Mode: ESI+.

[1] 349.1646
157.101 | 49.3
197.132 | 51.4 [C15H17+]
211.112 | 48.5 [C15H15O+]
225.128 | 52.6 [C16H17O+]
229.122 | 87.4 [C15H17O2+]
243.138 | 53.3 [C16H19O2+]
271.133 | 70.8 [C17H19O3+ loss of C2H6O3]
271.168 | 49.4
285.185 | 48.7
289.144 | 65.4 [C17H21O4+ loss of C2H4O2]
317.139 | 55.9 [C18H21O5+ loss of CH4O]
331.154 | 60.5 [C19H23O5+ loss of H2O]
331.191 | 77.2
349.164 | 100.0 [C19H25O6+ precursor]
Annotation: C19H25O6+; most likely C19H24O6 as [M+H]+. No structure assigned. (p = 0.83). It comes off at 506 s.

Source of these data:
Source given for the study: environmental samples
MS platform: Q Exactive
Preparation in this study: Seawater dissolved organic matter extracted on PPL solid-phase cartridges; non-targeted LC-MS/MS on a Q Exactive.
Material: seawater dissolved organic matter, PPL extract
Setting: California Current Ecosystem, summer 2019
Extract: PPL solid-phase extraction
Dataset: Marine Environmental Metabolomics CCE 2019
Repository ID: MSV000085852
